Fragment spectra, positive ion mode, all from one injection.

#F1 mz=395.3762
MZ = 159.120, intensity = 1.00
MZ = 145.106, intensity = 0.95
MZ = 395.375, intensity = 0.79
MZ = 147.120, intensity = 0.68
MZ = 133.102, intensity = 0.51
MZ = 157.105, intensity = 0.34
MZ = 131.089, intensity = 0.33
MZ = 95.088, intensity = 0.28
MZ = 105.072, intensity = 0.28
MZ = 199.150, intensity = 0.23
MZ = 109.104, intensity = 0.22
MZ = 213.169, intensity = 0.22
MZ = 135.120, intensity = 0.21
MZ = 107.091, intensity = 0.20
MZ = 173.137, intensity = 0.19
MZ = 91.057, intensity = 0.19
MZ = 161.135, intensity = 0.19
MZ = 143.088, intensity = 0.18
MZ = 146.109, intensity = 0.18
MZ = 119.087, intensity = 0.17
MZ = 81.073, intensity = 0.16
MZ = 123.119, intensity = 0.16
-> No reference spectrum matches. No confident formula. Small ions: 95.088 C7H11+. Eluted at 7.9 min.

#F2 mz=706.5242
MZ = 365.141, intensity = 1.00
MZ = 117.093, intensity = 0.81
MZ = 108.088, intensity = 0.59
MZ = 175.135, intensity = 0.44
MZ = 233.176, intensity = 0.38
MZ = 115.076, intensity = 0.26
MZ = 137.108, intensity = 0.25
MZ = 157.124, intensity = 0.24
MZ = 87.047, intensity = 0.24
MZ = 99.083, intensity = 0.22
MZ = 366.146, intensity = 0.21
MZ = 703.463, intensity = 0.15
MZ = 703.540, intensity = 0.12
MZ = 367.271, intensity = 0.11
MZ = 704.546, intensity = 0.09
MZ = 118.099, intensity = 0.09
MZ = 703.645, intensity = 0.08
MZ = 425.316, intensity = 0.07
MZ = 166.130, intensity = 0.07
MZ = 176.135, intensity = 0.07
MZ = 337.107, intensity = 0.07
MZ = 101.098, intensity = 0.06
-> Ion formula probably C41H73NO6P+. This ion alone may not settle the call. Eluted at 9.2 min.

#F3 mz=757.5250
MZ = 757.527, intensity = 1.00, id = C42H75N2NaO6P+ (precursor)
MZ = 447.303, intensity = 0.02
MZ = 754.495, intensity = 0.01
MZ = 186.129, intensity = 0.01, id = C13H16N+
MZ = 389.257, intensity = 0.01
MZ = 505.344, intensity = 0.01
MZ = 755.459, intensity = 0.01
MZ = 175.135, intensity = 0.01
MZ = 679.468, intensity = 0.01
MZ = 621.423, intensity = 0.01
MZ = 233.175, intensity = 0.01
MZ = 157.108, intensity = 0.01
MZ = 448.303, intensity = 0.01
MZ = 337.104, intensity = 0.01
MZ = 563.367, intensity = 0.01
-> Ion formula probably C42H75N2NaO6P+. This ion alone may not settle the call. Eluted at 9.4 min.

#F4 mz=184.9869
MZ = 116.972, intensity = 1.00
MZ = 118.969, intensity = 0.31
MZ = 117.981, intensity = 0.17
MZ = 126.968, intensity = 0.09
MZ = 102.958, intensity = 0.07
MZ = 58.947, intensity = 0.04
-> Reads as inorganic or metal-containing ion. Eluted at 11.8 min.

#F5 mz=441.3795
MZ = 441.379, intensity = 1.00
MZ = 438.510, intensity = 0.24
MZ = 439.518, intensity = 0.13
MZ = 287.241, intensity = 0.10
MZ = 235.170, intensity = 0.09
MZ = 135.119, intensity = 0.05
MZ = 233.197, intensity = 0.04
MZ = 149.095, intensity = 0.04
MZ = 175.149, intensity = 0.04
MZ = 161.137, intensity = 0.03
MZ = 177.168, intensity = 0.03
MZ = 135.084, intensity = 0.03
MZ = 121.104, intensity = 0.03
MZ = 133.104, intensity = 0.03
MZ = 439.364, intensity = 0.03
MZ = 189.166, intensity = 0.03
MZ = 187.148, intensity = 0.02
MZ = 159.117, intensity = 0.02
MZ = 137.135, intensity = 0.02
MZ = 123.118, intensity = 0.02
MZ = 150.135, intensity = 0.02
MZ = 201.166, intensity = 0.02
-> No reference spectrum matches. No confident formula. Small ions: 135.119 C10H15+, 123.118 C9H15+. Eluted at 8.9 min.

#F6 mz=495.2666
MZ = 441.215, intensity = 1.00, id = C26H34O4P+ loss of C4H6
MZ = 385.155, intensity = 0.46, id = C22H26O4P+
MZ = 365.201, intensity = 0.36
MZ = 495.268, intensity = 0.34, id = C30H40O4P+ (precursor)
MZ = 493.340, intensity = 0.31
MZ = 442.229, intensity = 0.29
MZ = 439.204, intensity = 0.19, id = C26H32O4P+ loss of C4H8
MZ = 393.198, intensity = 0.15
MZ = 366.204, intensity = 0.14
-> Ion formula probably C30H40O4P+. A better scan would help confirm this. Eluted at 8.1 min.
Candidates for C30H39O4P [M+H]+, with the chance of each: tris(4-tert-butylphenyl) phosphate, CC(C)(C)c1ccc(OP(=O)(Oc2ccc(C(C)(C)C)cc2)Oc2ccc(C(C)(C)C)cc2)cc1 25%; tris[4-(2-methylpropyl)phenyl] phosphate, CC(C)Cc1ccc(OP(=O)(Oc2ccc(CC(C)C)cc2)Oc2ccc(CC(C)C)cc2)cc1 9%; Tris(tert-butylphenyl) phosphate, CC(C)(C)c1ccccc1OP(=O)(Oc1ccccc1C(C)(C)C)Oc1ccccc1C(C)(C)C 4%; something else 62%

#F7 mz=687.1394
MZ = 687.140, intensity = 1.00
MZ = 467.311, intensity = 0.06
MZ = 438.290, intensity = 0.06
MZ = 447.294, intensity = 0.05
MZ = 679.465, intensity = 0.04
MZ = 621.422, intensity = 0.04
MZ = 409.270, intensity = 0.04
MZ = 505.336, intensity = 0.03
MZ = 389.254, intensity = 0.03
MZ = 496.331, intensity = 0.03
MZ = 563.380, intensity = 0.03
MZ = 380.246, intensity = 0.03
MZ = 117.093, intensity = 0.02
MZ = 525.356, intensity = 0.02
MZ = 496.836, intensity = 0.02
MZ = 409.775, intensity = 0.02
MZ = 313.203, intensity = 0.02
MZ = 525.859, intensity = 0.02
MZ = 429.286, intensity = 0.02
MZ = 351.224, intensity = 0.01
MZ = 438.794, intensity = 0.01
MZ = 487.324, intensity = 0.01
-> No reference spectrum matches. No confident formula. Small ions: 117.093 C6H13O2+. Eluted at 11.4 min.

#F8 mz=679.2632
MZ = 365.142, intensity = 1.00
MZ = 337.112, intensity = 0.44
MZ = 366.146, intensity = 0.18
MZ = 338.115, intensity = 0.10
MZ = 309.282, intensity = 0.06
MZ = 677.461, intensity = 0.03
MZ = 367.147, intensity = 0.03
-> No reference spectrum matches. Tentative formulas, best first: C33H43O15+ (87% of fragment height). Eluted at 8.5 min.

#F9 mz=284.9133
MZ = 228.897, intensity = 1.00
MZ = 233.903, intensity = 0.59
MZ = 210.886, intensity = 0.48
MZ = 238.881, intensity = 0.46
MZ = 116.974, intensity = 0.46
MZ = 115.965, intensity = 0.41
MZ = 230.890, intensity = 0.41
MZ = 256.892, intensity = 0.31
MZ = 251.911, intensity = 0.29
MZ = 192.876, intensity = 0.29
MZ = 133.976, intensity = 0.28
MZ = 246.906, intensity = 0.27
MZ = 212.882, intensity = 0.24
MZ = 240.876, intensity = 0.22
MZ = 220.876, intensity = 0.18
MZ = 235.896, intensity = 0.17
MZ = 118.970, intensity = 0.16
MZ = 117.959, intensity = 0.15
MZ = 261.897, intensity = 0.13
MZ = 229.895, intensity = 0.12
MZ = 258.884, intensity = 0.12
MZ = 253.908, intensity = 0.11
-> Reads as inorganic or metal-containing ion. Eluted at 10.3 min.

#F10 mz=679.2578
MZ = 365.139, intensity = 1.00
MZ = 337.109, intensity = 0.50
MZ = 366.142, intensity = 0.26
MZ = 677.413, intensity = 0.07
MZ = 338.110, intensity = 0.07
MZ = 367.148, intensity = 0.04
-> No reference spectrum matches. Tentative formulas, best first: C33H43O15+ (91% of fragment height). Eluted at 10.0 min.

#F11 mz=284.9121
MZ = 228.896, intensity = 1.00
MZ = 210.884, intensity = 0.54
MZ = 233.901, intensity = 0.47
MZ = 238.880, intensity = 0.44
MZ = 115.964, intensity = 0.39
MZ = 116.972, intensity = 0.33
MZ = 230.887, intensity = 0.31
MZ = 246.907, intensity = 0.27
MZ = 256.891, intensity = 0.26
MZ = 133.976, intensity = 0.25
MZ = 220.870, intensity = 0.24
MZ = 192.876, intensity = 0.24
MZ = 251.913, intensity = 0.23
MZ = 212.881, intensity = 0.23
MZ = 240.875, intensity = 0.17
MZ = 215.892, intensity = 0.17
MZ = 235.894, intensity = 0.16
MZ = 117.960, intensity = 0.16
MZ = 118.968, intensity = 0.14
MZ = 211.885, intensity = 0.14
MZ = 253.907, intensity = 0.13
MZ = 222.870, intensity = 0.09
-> Reads as inorganic or metal-containing ion. Eluted at 10.8 min.

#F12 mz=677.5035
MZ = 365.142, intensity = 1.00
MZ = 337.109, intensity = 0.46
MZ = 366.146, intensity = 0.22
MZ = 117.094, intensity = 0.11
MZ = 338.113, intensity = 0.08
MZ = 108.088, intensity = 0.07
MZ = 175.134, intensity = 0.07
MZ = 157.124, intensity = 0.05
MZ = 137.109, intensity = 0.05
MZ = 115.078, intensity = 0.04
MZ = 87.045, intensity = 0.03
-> Ion formula probably C37H70N2NaO7+. A better scan would help confirm this. Eluted at 9.0 min.

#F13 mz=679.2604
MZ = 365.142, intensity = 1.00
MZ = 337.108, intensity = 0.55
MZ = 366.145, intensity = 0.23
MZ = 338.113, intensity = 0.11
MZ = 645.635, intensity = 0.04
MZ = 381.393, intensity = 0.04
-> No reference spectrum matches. Tentative formulas, best first: C33H43O15+ (72% of fragment height); C31H44NaO15+ (72% of fragment height). Eluted at 9.2 min.

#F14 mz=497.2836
MZ = 497.283, intensity = 1.00, id = C28H43NaO4P+ (precursor)
MZ = 441.218, intensity = 0.45, id = C24H35NaO4P+ loss of C4H8
MZ = 385.155, intensity = 0.18, id = C20H27NaO4P+
MZ = 442.223, intensity = 0.08
MZ = 365.199, intensity = 0.08
MZ = 495.271, intensity = 0.05
MZ = 269.138, intensity = 0.05
MZ = 494.578, intensity = 0.05
MZ = 386.165, intensity = 0.03
MZ = 495.357, intensity = 0.03
MZ = 443.222, intensity = 0.03
MZ = 261.115, intensity = 0.03
-> [M+Na]+ of C28H43O4P; best candidate, uncertain: bis(2,4-ditert-butylphenyl) hydrogen phosphate, CC(C)(C)c1ccc(OP(=O)(O)Oc2ccc(C(C)(C)C)cc2C(C)(C)C)c(C(C)(C)C)c1. Likely class: Organic phosphoric acids and derivatives. This ion alone may not settle the call. Eluted at 8.1 min.

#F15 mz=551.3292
MZ = 551.329, intensity = 1.00, id = C33H44FN2O4+ (precursor)
MZ = 477.255, intensity = 0.12, id = C29H34FN2O3+ loss of C4H10O
MZ = 449.260, intensity = 0.09
MZ = 495.263, intensity = 0.04, id = C29H36FN2O4+ loss of C4H8
MZ = 549.313, intensity = 0.04
MZ = 451.277, intensity = 0.04
MZ = 478.259, intensity = 0.04
MZ = 452.277, intensity = 0.03
MZ = 496.270, intensity = 0.02
MZ = 337.115, intensity = 0.02, id = C19H17N2O4+
MZ = 450.264, intensity = 0.02
MZ = 493.241, intensity = 0.02
MZ = 133.089, intensity = 0.02
MZ = 421.198, intensity = 0.01, id = C25H26FN2O3+
MZ = 338.106, intensity = 0.01
-> Likely formula C33H43FN2O4 ([M+H]+, ion C33H44FN2O4+). A better scan would help confirm this. Eluted at 8.4 min.
Candidates for C33H43FN2O4 [M+H]+, with the chance of each: Cc1nc2c(cc(C3CCC(C)(C)CC3)n2C)c(-c2cc(F)c3c(c2C)CCCO3)c1C(OC(C)(C)C)C(=O)O 27%; something else 73%

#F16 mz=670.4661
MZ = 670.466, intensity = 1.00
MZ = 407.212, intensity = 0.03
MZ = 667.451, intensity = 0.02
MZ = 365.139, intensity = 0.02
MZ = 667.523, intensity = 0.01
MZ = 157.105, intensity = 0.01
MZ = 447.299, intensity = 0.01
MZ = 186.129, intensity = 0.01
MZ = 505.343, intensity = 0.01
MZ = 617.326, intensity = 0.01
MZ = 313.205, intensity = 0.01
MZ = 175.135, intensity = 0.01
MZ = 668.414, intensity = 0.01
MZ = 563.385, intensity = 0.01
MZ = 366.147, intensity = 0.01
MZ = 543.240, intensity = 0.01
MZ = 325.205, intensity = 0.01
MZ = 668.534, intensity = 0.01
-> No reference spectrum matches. Tentative formulas, best first: C40H64NO7+ (68% of fragment height). Eluted at 8.8 min.

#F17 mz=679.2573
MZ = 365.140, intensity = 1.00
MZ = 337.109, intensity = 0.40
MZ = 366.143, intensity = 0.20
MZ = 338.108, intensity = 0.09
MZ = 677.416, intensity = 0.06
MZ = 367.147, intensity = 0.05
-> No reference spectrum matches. Tentative formulas, best first: C33H43O15+ (92% of fragment height). Eluted at 10.0 min.

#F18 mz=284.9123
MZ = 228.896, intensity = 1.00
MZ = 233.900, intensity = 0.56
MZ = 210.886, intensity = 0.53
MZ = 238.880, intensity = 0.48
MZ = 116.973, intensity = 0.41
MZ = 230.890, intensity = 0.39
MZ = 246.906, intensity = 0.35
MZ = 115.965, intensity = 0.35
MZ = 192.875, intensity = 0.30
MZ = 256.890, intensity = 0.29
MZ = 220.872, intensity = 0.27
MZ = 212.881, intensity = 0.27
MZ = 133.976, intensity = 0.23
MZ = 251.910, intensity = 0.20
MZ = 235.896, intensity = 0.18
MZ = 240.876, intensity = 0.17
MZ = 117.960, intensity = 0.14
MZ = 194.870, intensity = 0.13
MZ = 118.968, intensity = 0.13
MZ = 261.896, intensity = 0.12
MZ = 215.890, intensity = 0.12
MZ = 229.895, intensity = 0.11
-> Reads as inorganic or metal-containing ion. Eluted at 11.3 min.

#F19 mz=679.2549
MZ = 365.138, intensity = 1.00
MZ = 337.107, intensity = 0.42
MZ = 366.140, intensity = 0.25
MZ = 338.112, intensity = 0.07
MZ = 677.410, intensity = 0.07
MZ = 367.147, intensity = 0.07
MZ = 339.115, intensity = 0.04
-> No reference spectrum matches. Tentative formulas, best first: C40H39O10+ (92% of fragment height). Eluted at 10.4 min.

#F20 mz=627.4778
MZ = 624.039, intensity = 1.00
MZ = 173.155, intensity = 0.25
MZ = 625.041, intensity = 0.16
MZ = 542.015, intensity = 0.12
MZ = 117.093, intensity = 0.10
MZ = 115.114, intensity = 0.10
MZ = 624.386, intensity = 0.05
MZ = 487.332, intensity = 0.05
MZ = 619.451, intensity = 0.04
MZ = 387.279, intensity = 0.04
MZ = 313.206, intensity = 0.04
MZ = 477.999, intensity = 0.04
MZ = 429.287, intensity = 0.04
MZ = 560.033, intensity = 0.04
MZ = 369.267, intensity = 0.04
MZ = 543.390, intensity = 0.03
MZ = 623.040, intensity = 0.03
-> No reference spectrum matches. No confident formula. Small ions: 117.093 C6H13O2+, 115.114 C7H15O+. Eluted at 9.9 min.

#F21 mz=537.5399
MZ = 282.281, intensity = 1.00, id = C18H36NO+
MZ = 381.803, intensity = 0.25
MZ = 299.308, intensity = 0.21, id = C18H39N2O+
MZ = 336.803, intensity = 0.21
MZ = 283.286, intensity = 0.21
MZ = 426.802, intensity = 0.16
MZ = 281.296, intensity = 0.16, id = C18H37N2+
MZ = 363.792, intensity = 0.12
MZ = 489.807, intensity = 0.10
MZ = 535.329, intensity = 0.10
MZ = 318.793, intensity = 0.08
MZ = 354.813, intensity = 0.07
MZ = 309.815, intensity = 0.07
MZ = 408.788, intensity = 0.07
MZ = 471.798, intensity = 0.07
MZ = 280.870, intensity = 0.07
MZ = 337.812, intensity = 0.06
MZ = 415.809, intensity = 0.06
MZ = 444.811, intensity = 0.05
MZ = 300.309, intensity = 0.05
MZ = 397.795, intensity = 0.04
MZ = 343.824, intensity = 0.03
-> [M+H]+ of C34H68N2O2; a weak lead is N-[2-(hexadecanoylamino)ethyl]hexadecanamide, CCCCCCCCCCCCCCCC(=O)NCCNC(=O)CCCCCCCCCCCCCCC or something close to it. Eluted at 11.3 min.
Candidates for C34H68N2O2 [M+H]+, with the chance of each: N-[2-(hexadecanoylamino)ethyl]hexadecanamide, CCCCCCCCCCCCCCCC(=O)NCCNC(=O)CCCCCCCCCCCCCCC 65%; something else 35%

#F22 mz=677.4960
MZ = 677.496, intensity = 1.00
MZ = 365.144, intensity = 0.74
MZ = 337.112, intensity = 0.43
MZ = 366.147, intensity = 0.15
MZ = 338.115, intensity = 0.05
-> Ion formula probably C38H70NaO8+. This ion alone may not settle the call. Much of the strong signal is not assigned to this ion. Eluted at 7.9 min.

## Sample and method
Species: Homo sapiens
Acquired on: maXis
Preparation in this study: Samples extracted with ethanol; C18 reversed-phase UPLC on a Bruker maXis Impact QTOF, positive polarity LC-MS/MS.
Method: C18 RP-UPLC maXis Impact positive mode
Material: skin swab
Clinical group: healthy late preterm infant
MassIVE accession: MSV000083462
